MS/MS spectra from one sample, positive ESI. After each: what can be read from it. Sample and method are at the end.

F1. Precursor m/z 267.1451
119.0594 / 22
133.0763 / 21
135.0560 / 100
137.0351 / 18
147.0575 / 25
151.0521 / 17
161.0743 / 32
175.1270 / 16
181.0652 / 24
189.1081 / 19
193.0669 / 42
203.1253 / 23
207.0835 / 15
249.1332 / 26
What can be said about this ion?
Mass differences fit H2O to 249.1332. Low-mass fragments fit 133.0763 C8H9N2+. Retention time: 4.4 min.

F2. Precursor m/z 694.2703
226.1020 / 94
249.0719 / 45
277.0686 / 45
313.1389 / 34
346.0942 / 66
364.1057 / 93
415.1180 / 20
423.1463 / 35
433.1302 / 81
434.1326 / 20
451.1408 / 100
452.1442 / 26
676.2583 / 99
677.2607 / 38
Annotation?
Mass differences fit H2O to 676.2583. Ranked ion formulas (unconfirmed): C34H42F2NO12+ (score 0.89, explains 96%). Under C34H42F2NO12+: fragments: 676.2583 C34H40F2NO11+, 277.0686 C15H11F2O3+, 226.1020 C15H13FN+. Retention time: 2.8 min.

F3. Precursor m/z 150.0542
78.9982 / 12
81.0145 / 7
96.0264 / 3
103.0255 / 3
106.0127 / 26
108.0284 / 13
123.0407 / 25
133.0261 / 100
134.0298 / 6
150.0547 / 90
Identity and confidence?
Ion formula probably C8H8NO2+. Retention time: 2.8 min.

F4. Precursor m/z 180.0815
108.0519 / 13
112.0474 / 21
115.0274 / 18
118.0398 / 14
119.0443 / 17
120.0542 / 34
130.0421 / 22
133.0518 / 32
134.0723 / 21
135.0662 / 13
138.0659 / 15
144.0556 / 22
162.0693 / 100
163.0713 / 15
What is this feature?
Unassigned. Retention time: 2.6 min.

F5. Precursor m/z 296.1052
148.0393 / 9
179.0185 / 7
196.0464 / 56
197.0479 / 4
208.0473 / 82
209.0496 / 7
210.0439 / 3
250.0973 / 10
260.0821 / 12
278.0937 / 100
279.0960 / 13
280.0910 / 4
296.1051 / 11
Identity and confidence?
Mass differences fit H2O to 278.0937. Peaks explained: 278.0937 C15H17ClNO2+, 148.0393 C8H6NO2+. Ion formula probably C15H19ClNO3+. Much of the strong signal is not assigned to this ion. Retention time: 3.3 min.

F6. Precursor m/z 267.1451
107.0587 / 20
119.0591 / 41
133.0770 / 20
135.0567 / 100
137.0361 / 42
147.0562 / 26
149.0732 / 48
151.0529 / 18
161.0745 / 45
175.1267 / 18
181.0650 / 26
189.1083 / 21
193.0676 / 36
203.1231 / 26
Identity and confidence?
No annotation. Retention time: 4.2 min.

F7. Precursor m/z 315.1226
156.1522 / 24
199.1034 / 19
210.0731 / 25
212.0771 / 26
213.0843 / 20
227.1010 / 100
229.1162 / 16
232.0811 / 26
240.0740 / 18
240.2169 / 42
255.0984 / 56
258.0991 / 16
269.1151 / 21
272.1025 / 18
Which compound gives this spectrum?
Ion formula probably C18H19O5+. This scan alone may not settle the call. Much of the strong signal is not assigned to this ion. Retention time: 3.3 min.

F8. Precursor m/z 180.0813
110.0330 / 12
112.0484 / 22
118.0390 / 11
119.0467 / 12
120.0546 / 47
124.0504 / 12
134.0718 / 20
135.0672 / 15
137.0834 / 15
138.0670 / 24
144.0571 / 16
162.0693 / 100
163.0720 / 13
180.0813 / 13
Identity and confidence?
Mass differences fit H2O to 162.0693. Retention time: 2.6 min.

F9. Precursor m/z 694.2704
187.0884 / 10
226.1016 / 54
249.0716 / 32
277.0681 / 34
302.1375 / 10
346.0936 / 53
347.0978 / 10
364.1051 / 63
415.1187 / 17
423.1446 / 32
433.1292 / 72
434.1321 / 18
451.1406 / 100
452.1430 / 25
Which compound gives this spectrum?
Unknown. Retention time: 2.9 min.

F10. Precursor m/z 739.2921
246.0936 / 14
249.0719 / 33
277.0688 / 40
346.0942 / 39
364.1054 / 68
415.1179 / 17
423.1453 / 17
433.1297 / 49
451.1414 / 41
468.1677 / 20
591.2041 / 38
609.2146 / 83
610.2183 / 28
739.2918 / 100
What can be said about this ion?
Unknown. Retention time: 2.6 min.

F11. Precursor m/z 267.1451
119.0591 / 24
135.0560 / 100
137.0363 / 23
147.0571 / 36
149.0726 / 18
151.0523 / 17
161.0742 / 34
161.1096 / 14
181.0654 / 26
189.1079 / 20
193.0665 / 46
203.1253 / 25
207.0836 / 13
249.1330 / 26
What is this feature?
Mass differences fit H2O to 249.1330. Retention time: 4.3 min.

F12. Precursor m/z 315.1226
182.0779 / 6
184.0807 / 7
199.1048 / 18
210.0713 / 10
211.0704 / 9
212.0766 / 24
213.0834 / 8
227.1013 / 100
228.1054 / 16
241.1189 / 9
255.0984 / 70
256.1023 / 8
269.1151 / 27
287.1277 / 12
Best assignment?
Mass differences fit CO to 287.1277. Ion formula probably C18H19O5+. This scan alone may not settle the call. Much of the strong signal is not assigned to this ion. Retention time: 3.3 min.

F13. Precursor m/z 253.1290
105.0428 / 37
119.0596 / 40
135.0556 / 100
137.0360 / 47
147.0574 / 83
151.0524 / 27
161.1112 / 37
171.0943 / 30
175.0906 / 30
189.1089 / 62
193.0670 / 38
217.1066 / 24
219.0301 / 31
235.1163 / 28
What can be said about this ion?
Mass differences fit 2 H2O to 217.1066. Low-mass fragments fit 119.0596 C7H7N2+. Retention time: 3.8 min.

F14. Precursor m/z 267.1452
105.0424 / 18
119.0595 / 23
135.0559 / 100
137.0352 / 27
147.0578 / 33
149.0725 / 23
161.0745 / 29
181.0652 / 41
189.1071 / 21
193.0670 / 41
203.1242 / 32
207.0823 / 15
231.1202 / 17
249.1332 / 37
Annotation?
Mass differences fit H2O to 249.1332. Low-mass fragments fit 119.0595 C7H7N2+. Retention time: 4.3 min.

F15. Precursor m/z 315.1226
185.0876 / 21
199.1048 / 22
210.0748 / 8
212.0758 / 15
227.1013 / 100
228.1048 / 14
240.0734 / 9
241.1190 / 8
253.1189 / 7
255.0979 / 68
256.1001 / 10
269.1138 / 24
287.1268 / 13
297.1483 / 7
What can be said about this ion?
Mass differences fit CO to 287.1268. Ion formula probably C18H19O5+. This scan alone may not settle the call. Much of the strong signal is not assigned to this ion. Retention time: 3.7 min.

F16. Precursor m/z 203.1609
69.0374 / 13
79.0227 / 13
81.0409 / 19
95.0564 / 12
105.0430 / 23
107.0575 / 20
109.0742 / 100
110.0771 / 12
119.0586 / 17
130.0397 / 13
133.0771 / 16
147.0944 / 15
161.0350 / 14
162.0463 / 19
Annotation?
Unknown. Retention time: 3.8 min.

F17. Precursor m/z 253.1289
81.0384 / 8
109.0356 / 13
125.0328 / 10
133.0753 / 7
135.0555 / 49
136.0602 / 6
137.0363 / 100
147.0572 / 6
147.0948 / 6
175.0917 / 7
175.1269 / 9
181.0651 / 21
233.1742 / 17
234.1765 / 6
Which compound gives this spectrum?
Low-mass fragments fit 133.0753 C8H9N2+. Retention time: 4.3 min.

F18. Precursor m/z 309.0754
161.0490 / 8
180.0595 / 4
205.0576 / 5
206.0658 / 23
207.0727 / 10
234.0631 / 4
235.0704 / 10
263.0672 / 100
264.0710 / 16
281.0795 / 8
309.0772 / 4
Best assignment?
Ion formula probably C18H13O5+. This scan alone may not settle the call. Retention time: 3.4 min.

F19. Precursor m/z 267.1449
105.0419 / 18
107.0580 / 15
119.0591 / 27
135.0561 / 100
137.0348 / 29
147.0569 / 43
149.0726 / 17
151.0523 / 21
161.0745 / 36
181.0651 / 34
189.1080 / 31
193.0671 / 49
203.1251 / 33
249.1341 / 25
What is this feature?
Mass differences fit H2O to 249.1341. Retention time: 4.3 min.

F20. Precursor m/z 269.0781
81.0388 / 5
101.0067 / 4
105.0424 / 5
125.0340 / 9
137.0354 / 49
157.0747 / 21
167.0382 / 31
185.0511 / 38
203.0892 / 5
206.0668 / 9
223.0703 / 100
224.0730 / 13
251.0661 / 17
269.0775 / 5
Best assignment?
Mass differences fit H2O to 251.0661, C5H8O4 to 137.0354. Low-mass fragments fit 125.0340 C5H5N2O2+. Retention time: 3.7 min.

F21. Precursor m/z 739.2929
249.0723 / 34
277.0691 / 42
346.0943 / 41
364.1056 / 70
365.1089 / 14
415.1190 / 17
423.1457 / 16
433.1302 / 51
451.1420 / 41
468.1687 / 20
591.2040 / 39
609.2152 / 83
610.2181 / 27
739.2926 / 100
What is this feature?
Ranked ion formulas (unconfirmed): C34H47N2O16+ (score 0.66, explains 93%). Top candidate: [M+H]+ of C34H46N2O16. Under C34H47N2O16+: peaks explained: 451.1420 C13H27N2O15+, 433.1302 C13H25N2O14+, 277.0691 C14H13O6+, 249.0723 C8H13N2O7+. Retention time: 2.7 min.

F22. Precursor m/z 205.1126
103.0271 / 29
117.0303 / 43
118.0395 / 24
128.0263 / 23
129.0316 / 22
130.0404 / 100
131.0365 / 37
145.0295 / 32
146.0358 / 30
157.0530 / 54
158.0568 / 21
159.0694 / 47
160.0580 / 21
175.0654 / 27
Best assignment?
Mass differences fit C2H6O to 159.0694. Retention time: 3.1 min.

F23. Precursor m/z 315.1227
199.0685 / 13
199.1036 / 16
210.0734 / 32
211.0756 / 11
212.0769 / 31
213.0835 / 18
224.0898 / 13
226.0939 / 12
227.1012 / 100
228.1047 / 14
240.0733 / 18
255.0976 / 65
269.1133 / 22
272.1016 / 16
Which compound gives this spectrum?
Ion formula probably C18H19O5+. This scan alone may not settle the call. Much of the strong signal is not assigned to this ion. Retention time: 3.6 min.

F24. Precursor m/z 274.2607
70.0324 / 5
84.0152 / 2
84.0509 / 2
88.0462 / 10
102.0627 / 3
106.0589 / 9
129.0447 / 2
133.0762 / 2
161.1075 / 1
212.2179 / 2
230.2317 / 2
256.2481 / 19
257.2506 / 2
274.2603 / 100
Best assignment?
No annotation. Retention time: 4.2 min.

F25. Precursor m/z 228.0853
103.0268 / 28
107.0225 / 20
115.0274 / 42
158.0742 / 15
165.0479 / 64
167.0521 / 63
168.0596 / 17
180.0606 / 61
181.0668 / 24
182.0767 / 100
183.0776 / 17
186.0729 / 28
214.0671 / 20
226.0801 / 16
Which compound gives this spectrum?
No confident match or formula. Retention time: 3.5 min.

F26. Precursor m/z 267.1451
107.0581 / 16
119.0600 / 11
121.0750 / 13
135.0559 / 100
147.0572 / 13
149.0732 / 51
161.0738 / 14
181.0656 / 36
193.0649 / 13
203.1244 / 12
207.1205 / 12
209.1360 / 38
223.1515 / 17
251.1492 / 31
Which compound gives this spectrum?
Low-mass fragments fit 119.0600 C7H7N2+. Retention time: 4.2 min.

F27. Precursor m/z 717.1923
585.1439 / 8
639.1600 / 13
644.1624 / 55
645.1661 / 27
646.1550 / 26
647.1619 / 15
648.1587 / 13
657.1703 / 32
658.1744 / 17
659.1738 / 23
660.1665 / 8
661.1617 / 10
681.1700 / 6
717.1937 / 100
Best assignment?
Mass differences fit 2 H2O to 681.1700, C2H4O2 to 657.1703. Retention time: 4.1 min.

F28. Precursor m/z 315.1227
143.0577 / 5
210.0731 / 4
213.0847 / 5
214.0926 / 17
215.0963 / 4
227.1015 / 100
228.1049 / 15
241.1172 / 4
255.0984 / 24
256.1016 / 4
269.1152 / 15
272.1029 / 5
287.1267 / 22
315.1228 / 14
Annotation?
Mass differences fit CO to 287.1267. Ion formula probably C18H19O5+. This scan alone may not settle the call. Much of the strong signal is not assigned to this ion. Retention time: 3.2 min.

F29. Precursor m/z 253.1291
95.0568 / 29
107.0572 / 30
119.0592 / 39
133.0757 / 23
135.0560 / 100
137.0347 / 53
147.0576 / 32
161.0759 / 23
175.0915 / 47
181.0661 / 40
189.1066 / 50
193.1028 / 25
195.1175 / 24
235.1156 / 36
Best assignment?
Low-mass fragments fit 133.0757 C8H9N2+. Retention time: 4.0 min.

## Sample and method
Organism or sample type: Amycolatopsis sp. AA4
Mass spectrometer: impact HD
Run details: medium: ISP2 agar; strain: AA4; extract: 50% methanol in water; genome: CP024894; method: C18 reversed phase, positive ESI, Q-TOF (impact HD); time: 4 days
Title: Amycolatopsis sp AA4 - small dataset
